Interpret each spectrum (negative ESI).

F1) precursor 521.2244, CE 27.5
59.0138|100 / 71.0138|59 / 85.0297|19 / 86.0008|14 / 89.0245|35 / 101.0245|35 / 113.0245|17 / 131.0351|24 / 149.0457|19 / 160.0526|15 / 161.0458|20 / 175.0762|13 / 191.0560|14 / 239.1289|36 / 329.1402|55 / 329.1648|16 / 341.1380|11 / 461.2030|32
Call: Best ion formula, uncertain: C23H37O13-.
Peak formulas, by exact mass: 59.0138 C2H3O2-; 71.0138 C3H3O2-; 85.0297 C4H5O2-; 89.0245 C3H5O3-; 101.0245 C4H5O3-; 113.0245 C5H5O3-; 131.0351 C5H7O4-; 149.0457 C5H9O5-; 160.0526 C10H8O2-•; 161.0458 C6H9O5-; 175.0762 C11H11O2-; 191.0560 C7H11O6-; 239.1289 C13H19O4-; 461.2030 C21H33O11-

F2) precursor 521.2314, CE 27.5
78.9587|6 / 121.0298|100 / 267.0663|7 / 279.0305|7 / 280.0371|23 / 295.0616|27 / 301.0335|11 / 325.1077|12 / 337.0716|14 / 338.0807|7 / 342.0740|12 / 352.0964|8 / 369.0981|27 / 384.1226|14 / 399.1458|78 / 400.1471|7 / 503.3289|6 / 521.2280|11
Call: No confident formula. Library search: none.

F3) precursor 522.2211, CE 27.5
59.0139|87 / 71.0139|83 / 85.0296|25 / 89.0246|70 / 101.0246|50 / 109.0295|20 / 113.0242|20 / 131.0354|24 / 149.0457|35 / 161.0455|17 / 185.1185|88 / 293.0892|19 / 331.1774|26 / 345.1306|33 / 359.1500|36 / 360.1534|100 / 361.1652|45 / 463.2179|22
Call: Fragments with one fitting formula: 149.0457 C5H9O5-, 131.0354 C5H7O4-, 113.0242 C5H5O3-, 109.0295 C6H5O2-, 101.0246 C4H5O3-, 89.0246 C3H5O3-, 85.0296 C4H5O2-, 71.0139 C3H3O2-, 59.0139 C2H3O2-. Commonly read as 113.0242 (hexuronic acid or hexose fragment), 89.0246 (lactate), though other structures fit. No confident formula. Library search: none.

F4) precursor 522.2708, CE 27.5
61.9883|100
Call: Best ion formula, uncertain: C27H40NO9-.

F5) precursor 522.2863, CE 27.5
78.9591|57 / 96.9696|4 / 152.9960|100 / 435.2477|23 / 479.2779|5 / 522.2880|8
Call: Probably LPS 18:1, C24H46NO9P, as [M-H]-.
Peak formulas, by exact mass: 78.9591 O3P-; 96.9696 H2O4P-; 152.9960 C3H6O5P-; 479.2779 C23H44O8P-; 522.2880 precursor

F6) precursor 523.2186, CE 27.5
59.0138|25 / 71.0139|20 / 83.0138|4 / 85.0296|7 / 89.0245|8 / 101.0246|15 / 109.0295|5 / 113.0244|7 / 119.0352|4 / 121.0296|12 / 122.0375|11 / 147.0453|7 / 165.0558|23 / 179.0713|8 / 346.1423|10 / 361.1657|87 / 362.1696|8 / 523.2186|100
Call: [M-H]- of C26H36O11; a weak lead is Secoisolariciresinol monoglucoside, COc1cc(CC(CO)C(COC2OC(CO)C(O)C(O)C2O)Cc2ccc(O)c(OC)c2)ccc1O or something close to it. Likely class: Lignan glycosides.
Possible structures for C26H36O11 [M-H]- (probability): 0.57 Secoisolariciresinol monoglucoside, COc1cc(CC(CO)C(COC2OC(CO)C(O)C(O)C2O)Cc2ccc(O)c(OC)c2)ccc1O; 0.43 not listed
Peak formulas, by exact mass: 59.0138 C2H3O2-; 71.0139 C3H3O2-; 83.0138 C4H3O2-; 85.0296 C4H5O2-; 89.0245 C3H5O3-; 101.0246 C4H5O3-; 109.0295 C6H5O2-; 113.0244 C5H5O3-; 119.0352 C4H7O4-; 121.0296 C7H5O2-; 122.0375 C7H6O2-•; 147.0453 C9H7O2-; 165.0558 C9H9O3-; 179.0713 C10H11O3-; 346.1423 C19H22O6-•; 361.1657 C20H25O6-; 523.2186 precursor

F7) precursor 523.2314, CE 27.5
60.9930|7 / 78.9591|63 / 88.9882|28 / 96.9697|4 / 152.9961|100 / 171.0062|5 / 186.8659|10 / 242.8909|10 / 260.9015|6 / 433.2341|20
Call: Best ion formula, uncertain: C23H40O11P-.
Peak formulas, by exact mass: 60.9930 CHO3-; 78.9591 O3P-; 88.9882 C2HO4-; 96.9697 H2O4P-; 152.9961 C3H6O5P-; 171.0062 C3H8O6P-

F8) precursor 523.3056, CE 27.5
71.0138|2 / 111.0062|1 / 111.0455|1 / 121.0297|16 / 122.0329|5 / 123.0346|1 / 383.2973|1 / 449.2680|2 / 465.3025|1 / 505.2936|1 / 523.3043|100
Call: Fragments with one fitting formula: 111.0455 C6H7O2-, 71.0138 C3H3O2-. No confident formula. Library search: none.

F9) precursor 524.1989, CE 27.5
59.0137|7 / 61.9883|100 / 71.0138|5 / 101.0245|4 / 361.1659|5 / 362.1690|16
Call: Fragments with one fitting formula: 71.0138 C3H3O2-, 59.0137 C2H3O2-. No confident formula. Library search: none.

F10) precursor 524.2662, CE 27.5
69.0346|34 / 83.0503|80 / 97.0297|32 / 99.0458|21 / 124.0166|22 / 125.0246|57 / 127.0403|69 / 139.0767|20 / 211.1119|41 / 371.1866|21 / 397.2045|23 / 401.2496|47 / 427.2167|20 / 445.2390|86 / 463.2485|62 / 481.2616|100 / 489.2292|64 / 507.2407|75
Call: Neutral losses: NH3 to 507.2407, H2O + NH3 to 489.2292, HNCO to 481.2616. Tentative formulas, best first: C30H38NO7- 0.75. Top candidate: [M-H]- of C30H39NO7. If C30H38NO7-: peaks explained: 507.2407 C30H35O7-, 489.2292 C30H33O6-, 481.2616 C29H37O6-, 463.2485 C29H35O5-, 445.2390 C29H33O4-, 401.2496 C28H33O2-, 371.1866 C22H27O5-, 139.0767 C8H11O2-, 127.0403 C6H7O3-, 125.0246 C6H5O3-, 99.0458 C5H7O2-, 97.0297 C5H5O2-, 83.0503 C5H7O-, 69.0346 C4H5O-. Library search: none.

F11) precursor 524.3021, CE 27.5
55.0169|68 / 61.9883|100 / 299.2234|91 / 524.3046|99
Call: Best ion formula, uncertain: C31H42NO6-.
Peak formulas, by exact mass: 299.2234 C17H31O4-; 524.3046 precursor

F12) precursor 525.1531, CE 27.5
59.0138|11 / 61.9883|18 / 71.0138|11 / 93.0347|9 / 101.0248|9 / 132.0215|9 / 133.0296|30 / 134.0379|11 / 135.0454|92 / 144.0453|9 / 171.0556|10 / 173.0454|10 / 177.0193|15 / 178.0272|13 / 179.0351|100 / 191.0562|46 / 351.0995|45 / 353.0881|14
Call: Fragments with one fitting formula: 144.0453 C9H6NO-, 101.0248 C4H5O3-, 93.0347 C6H5O-, 71.0138 C3H3O2-, 59.0138 C2H3O2-. No confident formula. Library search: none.

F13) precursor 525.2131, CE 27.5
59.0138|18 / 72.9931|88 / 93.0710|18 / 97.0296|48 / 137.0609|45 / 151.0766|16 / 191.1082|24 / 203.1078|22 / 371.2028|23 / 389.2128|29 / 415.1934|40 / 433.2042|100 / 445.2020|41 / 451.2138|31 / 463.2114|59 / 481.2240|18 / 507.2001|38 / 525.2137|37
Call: Best ion formula, uncertain: C29H33O9-.
Peak formulas, by exact mass: 59.0138 C2H3O2-; 72.9931 C2HO3-; 93.0710 C7H9-; 97.0296 C5H5O2-; 137.0609 C8H9O2-; 151.0766 C9H11O2-; 191.1082 C12H15O2-; 203.1078 C13H15O2-; 371.2028 C26H27O2-; 389.2128 C26H29O3-; 415.1934 C27H27O4-; 433.2042 C27H29O5-; 445.2020 C28H29O5-; 451.2138 C27H31O6-; 481.2240 C28H33O7-; 525.2137 precursor

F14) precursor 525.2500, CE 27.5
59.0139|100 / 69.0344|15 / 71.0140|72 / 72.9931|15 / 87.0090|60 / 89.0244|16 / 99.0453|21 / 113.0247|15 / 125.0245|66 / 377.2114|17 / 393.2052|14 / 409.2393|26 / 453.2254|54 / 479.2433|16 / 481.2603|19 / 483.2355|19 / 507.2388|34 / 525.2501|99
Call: Best ion formula, uncertain: C30H37O8-.
Peak formulas, by exact mass: 59.0139 C2H3O2-; 69.0344 C4H5O-; 71.0140 C3H3O2-; 72.9931 C2HO3-; 87.0090 C3H3O3-; 89.0244 C3H5O3-; 99.0453 C5H7O2-; 113.0247 C5H5O3-; 125.0245 C6H5O3-; 409.2393 C26H33O4-; 479.2433 C29H35O6-; 481.2603 C29H37O6-; 507.2388 C30H35O7-; 525.2501 precursor

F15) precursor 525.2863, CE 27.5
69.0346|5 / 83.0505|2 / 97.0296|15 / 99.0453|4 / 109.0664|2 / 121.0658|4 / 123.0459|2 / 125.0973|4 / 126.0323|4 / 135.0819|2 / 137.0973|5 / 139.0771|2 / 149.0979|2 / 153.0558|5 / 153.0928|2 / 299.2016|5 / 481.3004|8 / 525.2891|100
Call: Best ion formula, uncertain: C31H41O7-.
Peak formulas, by exact mass: 69.0346 C4H5O-; 83.0505 C5H7O-; 97.0296 C5H5O2-; 99.0453 C5H7O2-; 109.0664 C7H9O-; 121.0658 C8H9O-; 123.0459 C7H7O2-; 125.0973 C8H13O-; 126.0323 C6H6O3-•; 135.0819 C9H11O-; 137.0973 C9H13O-; 139.0771 C8H11O2-; 149.0979 C10H13O-; 153.0558 C8H9O3-; 153.0928 C9H13O2-; 299.2016 C20H27O2-; 525.2891 precursor

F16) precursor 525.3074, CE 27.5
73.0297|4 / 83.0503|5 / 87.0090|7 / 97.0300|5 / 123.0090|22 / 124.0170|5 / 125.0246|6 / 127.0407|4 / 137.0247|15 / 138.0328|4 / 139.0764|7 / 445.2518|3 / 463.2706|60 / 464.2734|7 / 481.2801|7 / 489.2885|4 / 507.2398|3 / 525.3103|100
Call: Best ion formula, uncertain: C28H45O9-.
Peak formulas, by exact mass: 73.0297 C3H5O2-; 83.0503 C5H7O-; 87.0090 C3H3O3-; 97.0300 C5H5O2-; 125.0246 C6H5O3-; 127.0407 C6H7O3-; 137.0247 C7H5O3-; 139.0764 C8H11O2-; 463.2706 C26H39O7-; 481.2801 C26H41O8-; 525.3103 precursor

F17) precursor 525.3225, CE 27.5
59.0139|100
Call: Best ion formula, uncertain: C32H45O6-.
Peak formulas, by exact mass: 59.0139 C2H3O2-

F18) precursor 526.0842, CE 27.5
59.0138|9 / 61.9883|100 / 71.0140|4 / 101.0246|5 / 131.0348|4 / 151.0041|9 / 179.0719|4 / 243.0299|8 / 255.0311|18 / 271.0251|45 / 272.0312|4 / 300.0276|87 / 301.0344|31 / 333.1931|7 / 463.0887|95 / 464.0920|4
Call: Fragments with one fitting formula: 59.0138 C2H3O2-. Tentative formulas, best first: C25H21ClN3O6S- 0.14. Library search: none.

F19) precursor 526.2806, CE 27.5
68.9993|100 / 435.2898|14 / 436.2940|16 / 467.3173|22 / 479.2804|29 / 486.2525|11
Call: Best ion formula, uncertain: C30H40NO7-.
Possible structures (probability): 0.11 CC1=CCC(c2ccc3cccnc3c2)OC(=O)CC(O)C(C)(C)C(=O)C(C)C(O)C(C)CCC1 as [M+HCOO]-; 0.03 C=CCC1C(=O)C(C)(C)C(O)CC(=O)OC(c2ccc3oc(C)nc3c2)CC2OC2(C)CCCC(C)C1O as [M-H]-; 0.86 not listed
Peak formulas, by exact mass: 68.9993 C3HO2-; 435.2898 C29H39O3-

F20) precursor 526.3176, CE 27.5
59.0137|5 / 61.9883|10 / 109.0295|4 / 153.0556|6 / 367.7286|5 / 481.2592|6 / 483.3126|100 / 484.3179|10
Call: Neutral losses: HNCO to 483.3126. Tentative formulas, best first: C31H44NO6- 0.90. If C31H44NO6-: fragments: 483.3126 C30H43O5-, 481.2592 C29H37O6-, 153.0556 C8H9O3-, 109.0295 C6H5O2-, 59.0137 C2H3O2-. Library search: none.

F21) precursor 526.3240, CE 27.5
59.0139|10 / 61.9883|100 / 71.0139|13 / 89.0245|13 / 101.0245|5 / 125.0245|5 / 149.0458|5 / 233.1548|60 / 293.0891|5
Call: Tentative formulas, best first: C24H48NO11- 0.86. If C24H48NO11-: assigned ions: 233.1548 C15H21O2-, 149.0458 C5H9O5-, 125.0245 C6H5O3-, 101.0245 C4H5O3-, 89.0245 C3H5O3-, 71.0139 C3H3O2-, 59.0139 C2H3O2-. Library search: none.

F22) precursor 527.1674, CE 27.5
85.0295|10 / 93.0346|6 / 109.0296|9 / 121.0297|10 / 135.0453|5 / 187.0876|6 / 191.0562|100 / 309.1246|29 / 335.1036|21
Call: Fragments with one fitting formula: 109.0296 C6H5O2-, 93.0346 C6H5O-, 85.0295 C4H5O2-. No confident formula. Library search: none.

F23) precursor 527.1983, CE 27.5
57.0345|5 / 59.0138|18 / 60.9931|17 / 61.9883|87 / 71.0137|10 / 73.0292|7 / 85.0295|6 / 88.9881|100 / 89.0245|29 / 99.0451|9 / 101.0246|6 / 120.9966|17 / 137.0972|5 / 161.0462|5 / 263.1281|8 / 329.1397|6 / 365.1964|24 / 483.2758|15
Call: Fragments with one fitting formula: 161.0462 C6H9O5-, 137.0972 C9H13O-, 101.0246 C4H5O3-, 99.0451 C5H7O2-, 89.0245 C3H5O3-, 85.0295 C4H5O2-, 73.0292 C3H5O2-, 71.0137 C3H3O2-, 59.0138 C2H3O2-. Commonly read as 89.0245 (lactate), though other structures fit. No confident formula. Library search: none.

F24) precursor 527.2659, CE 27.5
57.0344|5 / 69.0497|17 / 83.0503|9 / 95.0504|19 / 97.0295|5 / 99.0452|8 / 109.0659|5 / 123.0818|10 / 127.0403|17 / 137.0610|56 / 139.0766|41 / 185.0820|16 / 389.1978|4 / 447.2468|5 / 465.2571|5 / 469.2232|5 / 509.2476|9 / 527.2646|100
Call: Tentative formulas, best first: C30H39O8- 0.64. Top candidate: [M-H]- of C30H40O8. If C30H39O8-: assigned ions: 469.2232 C27H33O7-, 389.1978 C22H29O6-, 185.0820 C9H13O4-, 139.0766 C8H11O2-, 137.0610 C8H9O2-, 127.0403 C6H7O3-, 123.0818 C8H11O-, 109.0659 C7H9O-, 99.0452 C5H7O2-, 97.0295 C5H5O2-, 95.0504 C6H7O-, 83.0503 C5H7O-, 57.0344 C3H5O-. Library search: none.

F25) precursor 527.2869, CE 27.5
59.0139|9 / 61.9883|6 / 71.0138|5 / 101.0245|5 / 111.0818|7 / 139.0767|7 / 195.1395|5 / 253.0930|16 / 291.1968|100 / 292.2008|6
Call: C27H43O10-; most likely C27H44O10 as [M-H]-. No structure assigned. Likely class: Fatty Acyls.
Peak formulas, by exact mass: 59.0139 C2H3O2-; 71.0138 C3H3O2-; 101.0245 C4H5O3-; 111.0818 C7H11O-; 139.0767 C8H11O2-; 195.1395 C12H19O2-; 253.0930 C9H17O8-; 291.1968 C18H27O3-

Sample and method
Source given for the study: Schisandra chinensis
Mass spectrometer: Q Exactive
Data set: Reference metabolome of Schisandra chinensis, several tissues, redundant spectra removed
